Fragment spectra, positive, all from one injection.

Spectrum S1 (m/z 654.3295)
large (>20%): 637.304 [C33H51O8P2+ (NH3 lost)]	581.242 [C29H43O8P2+ (C4H11N lost)]. medium (5-20%): 654.330 [C33H54NO8P2+ precursor]	525.180 [C25H35O8P2+ (C8H19N lost)]. small (<5%): 393.087 [C15H23O8P2+].
Likely formula C33H50O8P2 ([M+NH4]+, ion C33H54NO8P2+). Retention 151 s.
Candidates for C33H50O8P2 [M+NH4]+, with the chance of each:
  CC(C)(C)c1ccc(OP2(=O)OCC3(CO2)COP(=O)(Oc2ccc(C(C)(C)C)cc2C(C)(C)C)OC3)c(C(C)(C)C)c1, p=0.60
  none of these, p=0.40

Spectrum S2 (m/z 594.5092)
large (>20%): 559.470 [C36H63O4+ (H2O + NH3 lost)]	577.481 [C36H65O5+ (NH3 lost)]	594.504 [C36H68NO5+ precursor]. medium (5-20%): 391.357 [C26H47O2+]	541.459 [C36H61O3+ (2 H2O + NH3 lost)]	523.448 [C36H59O2+ (H9NO3 lost)]	184.074	405.369. small (<5%): 463.374	279.233 [C18H31O2+].
Likely formula C36H64O5 ([M+NH4]+, ion C36H68NO5+). Retention 174 s.

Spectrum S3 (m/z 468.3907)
large (>20%): 468.389 [C24H54NO7+ precursor]	283.174 [C12H27O7+ (C12H27N lost)]. medium (5-20%): 433.362	405.372	451.362 [C24H51O7+ (NH3 lost)]	133.086	415.358. small (<5%): 177.111	450.322	425.297.
Likely formula C24H50O7 ([M+NH4]+, ion C24H54NO7+). A better scan would help confirm this. Retention 180 s.
Candidates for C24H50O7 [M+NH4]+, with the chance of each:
  Hexaethylene glycol monododecyl ether, CCCCCCCCCCCCOCCOCCOCCOCCOCCOCCO, p=0.41
  CCCCCCCCCCC(C)OCCOCCOCCOCCOCCOCCO (in silico), p=0.04
  CCCCCCCC(CCCC)OCCOCCOCCOCCOCCOCCO, p=0.03
  none of these, p=0.52

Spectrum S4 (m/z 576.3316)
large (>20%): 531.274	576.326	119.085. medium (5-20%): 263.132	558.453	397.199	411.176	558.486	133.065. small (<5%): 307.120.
Mass differences fit C2H7N to 531.274. By mass alone: 119.085 C9H11+. Retention 181 s.

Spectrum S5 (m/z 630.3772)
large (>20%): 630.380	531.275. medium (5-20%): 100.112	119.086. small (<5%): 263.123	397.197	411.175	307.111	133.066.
By mass alone: 119.086 C9H11+, 100.112 C6H14N+. Retention 182 s.

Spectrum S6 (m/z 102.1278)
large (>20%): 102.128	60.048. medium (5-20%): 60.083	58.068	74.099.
Best ion formula, uncertain: C6H16N+. Retention 185 s.

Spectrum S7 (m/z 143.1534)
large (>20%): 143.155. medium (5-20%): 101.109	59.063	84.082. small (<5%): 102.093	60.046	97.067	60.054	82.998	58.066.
Best ion formula, uncertain: C8H19N2+. The call may need more than this one scan. Retention 195 s.

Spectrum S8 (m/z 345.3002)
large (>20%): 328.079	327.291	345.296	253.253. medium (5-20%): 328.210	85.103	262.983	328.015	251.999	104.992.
Ion formula C20H41O4+; adduct and structure open. Retention 196 s.

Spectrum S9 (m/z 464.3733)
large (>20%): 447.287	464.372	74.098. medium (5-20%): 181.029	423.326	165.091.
Best ion formula, uncertain: C28H50NO4+. A better scan would help confirm this. Some main peaks are unassigned, so the spectrum may be mixed. Retention 222 s.

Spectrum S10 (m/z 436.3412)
large (>20%): 436.341 [C26H46NO4+ precursor]	391.285 [C24H39O4+ (C2H7N lost)]	149.023 [C8H5O3+]. medium (5-20%): 167.034 [C8H7O4+]	401.348	419.308	353.216	418.374. small (<5%): 365.318	419.331.
Ion formula C26H46NO4+; adduct and structure open. A better scan would help confirm this. Retention 237 s.
Candidates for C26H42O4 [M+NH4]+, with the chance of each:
  Diisononyl phthalate, CC(C)CCCCCCOC(=O)c1ccccc1C(=O)OCCCCCCC(C)C, p=0.23
  Octyl decyl phthalate, CCCCCCCCCCOC(=O)c1ccccc1C(=O)OCCCCCCCC, p=0.06
  Dinonyl phthalate, CCCCCCCCCOC(=O)c1ccccc1C(=O)OCCCCCCCCC, p=0.06
  2-(15-methylheptadecoxycarbonyl)benzoic acid, CCC(C)CCCCCCCCCCCCCCOC(=O)c1ccccc1C(=O)O, p=0.03
  2-(2-methylheptadecan-4-yloxycarbonyl)benzoic acid, CCCCCCCCCCCCCC(CC(C)C)OC(=O)c1ccccc1C(=O)O, p=0.03
  none of these, p=0.59

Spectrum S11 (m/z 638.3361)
large (>20%): 621.309 [C33H51O7P2+ (NH3 lost)]. medium (5-20%): 509.185 [C25H35O7P2+ (C8H19N lost)]	638.336 [C33H54NO7P2+ precursor]	565.247 [C29H43O7P2+ (C4H11N lost)]	453.123 [C21H27O7P2+ (C12H27N lost)].
Best ion formula, uncertain: C33H54NO7P2+. Retention 274 s.
Candidates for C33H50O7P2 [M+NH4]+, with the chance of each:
  CC(C)(C)c1ccc(OP2OCC3(CO2)COP(=O)(Oc2ccc(C(C)(C)C)cc2C(C)(C)C)OC3)c(C(C)(C)C)c1, p=0.37
  none of these, p=0.63

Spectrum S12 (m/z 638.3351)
large (>20%): 621.308 [C33H51O7P2+ (NH3 lost)]	565.246 [C29H43O7P2+ (C4H11N lost)]	509.184 [C25H35O7P2+ (C8H19N lost)]. medium (5-20%): 335.177	453.122 [C21H27O7P2+ (C12H27N lost)]	271.206 [C19H27O+]	638.335 [C33H54NO7P2+ precursor]	279.114 [C15H20O3P+]	223.051 [C11H12O3P+]. small (<5%): 215.143 [C15H19O+].
Best ion formula, uncertain: C33H54NO7P2+. Retention 283 s.
Candidates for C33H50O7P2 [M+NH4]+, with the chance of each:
  CC(C)(C)c1ccc(OP2OCC3(CO2)COP(=O)(Oc2ccc(C(C)(C)C)cc2C(C)(C)C)OC3)c(C(C)(C)C)c1, p=0.38
  none of these, p=0.62

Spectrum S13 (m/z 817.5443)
large (>20%): 817.544 [C48H73N4O7+ precursor]	688.396 [C40H54N3O7+ (C8H19N lost)]. medium (5-20%): 632.330 [C36H46N3O7+ (C12H27N lost)]	576.273 [C32H38N3O7+]	744.461 [C44H62N3O7+ (C4H11N lost)]	219.174 [C15H23O+]. small (<5%): 163.112 [C11H15O+]	800.518 [C48H70N3O7+ (NH3 lost)]	470.225.
Best ion formula, uncertain: C48H73N4O7+. A better scan would help confirm this. Retention 305 s.

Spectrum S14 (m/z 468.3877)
large (>20%): 468.388 [C24H54NO7+ precursor]	283.175 [C12H27O7+ (C12H27N lost)]	451.362 [C24H51O7+ (NH3 lost)]. medium (5-20%): 133.087	177.113	450.425. small (<5%): 239.150 [C10H23O6+]	433.407	89.063.
[M+NH4]+ of C24H50O7; a weak lead is Hexaethylene glycol monododecyl ether, CCCCCCCCCCCCOCCOCCOCCOCCOCCOCCO or something close to it. Likely class: Organooxygen compounds. Retention 311 s.
Candidates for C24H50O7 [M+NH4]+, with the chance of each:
  Hexaethylene glycol monododecyl ether, CCCCCCCCCCCCOCCOCCOCCOCCOCCOCCO, p=0.28
  CCCCCCCCCCC(C)OCCOCCOCCOCCOCCOCCO (in silico), p=0.04
  CCCCCCCC(CCCC)OCCOCCOCCOCCOCCOCCO, p=0.03
  none of these, p=0.65

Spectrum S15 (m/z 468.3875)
large (>20%): 468.387 [C24H54NO7+ precursor]	283.175 [C12H27O7+ (C12H27N lost)]. medium (5-20%): 451.356	451.452	133.088	177.112	89.062	433.432.
[M+NH4]+ of C24H50O7; a weak lead is Hexaethylene glycol monododecyl ether, CCCCCCCCCCCCOCCOCCOCCOCCOCCOCCO or something close to it. Likely class: Organooxygen compounds. Retention 329 s.
Candidates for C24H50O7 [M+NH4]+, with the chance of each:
  Hexaethylene glycol monododecyl ether, CCCCCCCCCCCCOCCOCCOCCOCCOCCOCCO, p=0.28
  CCCCCCCCCCC(C)OCCOCCOCCOCCOCCOCCO (in silico), p=0.04
  CCCCCCCC(CCCC)OCCOCCOCCOCCOCCOCCO, p=0.03
  none of these, p=0.65

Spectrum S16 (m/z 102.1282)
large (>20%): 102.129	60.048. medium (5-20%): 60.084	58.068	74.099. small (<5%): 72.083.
Best ion formula, uncertain: C6H16N+. Retention 495 s.

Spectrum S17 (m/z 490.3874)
large (>20%): 490.387 [C30H52NO4+ precursor]	100.113 [C6H14N+]. small (<5%): 83.088	391.282.
Likely formula C30H51NO4 ([M+H]+, ion C30H52NO4+). Retention 500 s.

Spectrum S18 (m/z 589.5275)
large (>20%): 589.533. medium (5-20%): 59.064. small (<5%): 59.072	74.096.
Best ion formula, uncertain: C37H69N2O3+. Another ion of the same compound would help confirm this. Retention 503 s.

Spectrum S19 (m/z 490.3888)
large (>20%): 490.389 [C30H52NO4+ precursor]	100.113 [C6H14N+]. medium (5-20%): 391.294	83.088. small (<5%): 55.062.
Likely formula C30H51NO4 ([M+H]+, ion C30H52NO4+). Likely class: Steroids and steroid derivatives. A better scan would help confirm this. Retention 528 s.

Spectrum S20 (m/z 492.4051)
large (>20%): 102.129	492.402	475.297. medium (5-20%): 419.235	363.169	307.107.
Best ion formula, uncertain: C30H54NO4+. The call may need more than this one scan. Retention 536 s.

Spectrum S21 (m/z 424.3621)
large (>20%): 424.364 [C22H50NO6+ precursor]	239.148 [C10H23O6+ (C12H27N lost)]	407.334. medium (5-20%): 133.086	89.061	407.276	88.111.
[M+NH4]+ of C22H46O6; a weak lead is Laureth-5, CCCCCCCCCCCCOCCOCCOCCOCCOCCO or something close to it. The call may need more than this one scan. Retention 660 s.
Candidates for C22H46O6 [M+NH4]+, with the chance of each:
  Laureth-5, CCCCCCCCCCCCOCCOCCOCCOCCOCCO, p=0.46
  none of these, p=0.54

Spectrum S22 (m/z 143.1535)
large (>20%): 143.154 [C8H19N2+ precursor]. medium (5-20%): 59.063	101.108 [C5H13N2+ (C3H6 lost)]	84.082 [C5H10N+ (C3H9N lost)]. small (<5%): 102.092	60.045.
Likely formula C8H18N2 ([M+H]+, ion C8H19N2+). Likely class: Organonitrogen compounds. Retention 1072 s.
Candidates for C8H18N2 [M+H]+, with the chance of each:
  N,N'-di(propan-2-yl)ethene-1,2-diamine, CC(C)NC=CNC(C)C, p=0.06
  N,N'-di(propan-2-yl)ethanimidamide, CC(=NC(C)C)NC(C)C, p=0.06
  none of these, p=0.88

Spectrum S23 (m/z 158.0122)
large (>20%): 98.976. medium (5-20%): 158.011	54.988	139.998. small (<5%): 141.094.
Likely inorganic or metal-containing ion. Retention 1090 s.

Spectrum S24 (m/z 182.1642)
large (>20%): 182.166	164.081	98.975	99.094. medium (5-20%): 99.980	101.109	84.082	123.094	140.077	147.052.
Best ion formula, uncertain: C10H20N3+. The call may need more than this one scan. Retention 1090 s.

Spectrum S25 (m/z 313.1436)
large (>20%): 149.023 [C8H5O3+ (C11H16O lost)]	91.055 [C7H7+]	313.144 [C19H21O4+ precursor]	205.085 [C12H13O3+ (C7H8O lost)]. medium (5-20%): 239.069. small (<5%): 271.941.
Likely Benzyl butyl phthalate, CCCCOC(=O)c1ccccc1C(=O)OCc1ccccc1 or a close isomer (C19H20O4, [M+H]+). Likely class: Benzene and substituted derivatives. Retention 1094 s.
Candidates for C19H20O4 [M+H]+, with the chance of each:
  Benzyl butyl phthalate, CCCCOC(=O)c1ccccc1C(=O)OCc1ccccc1, p=0.44
  none of these, p=0.56

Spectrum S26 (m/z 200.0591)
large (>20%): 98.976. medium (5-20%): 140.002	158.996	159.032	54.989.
Reads as calcium adduct ion (CaC7H14NO3+). Retention 1096 s.

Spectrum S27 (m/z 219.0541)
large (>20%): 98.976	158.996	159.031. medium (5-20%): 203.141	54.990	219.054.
Likely metal adduct ion. Retention 1098 s.

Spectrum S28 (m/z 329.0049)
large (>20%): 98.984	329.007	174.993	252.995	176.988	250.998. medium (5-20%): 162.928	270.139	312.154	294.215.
Ranked ion formulas (unconfirmed): C7H15KO10P+ 0.09. Retention 1104 s.

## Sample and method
Species: Homo sapiens
Sample: material: postmortem serum; method: positive mode; clinical group: Sudden Infant Death Syndrome
Project: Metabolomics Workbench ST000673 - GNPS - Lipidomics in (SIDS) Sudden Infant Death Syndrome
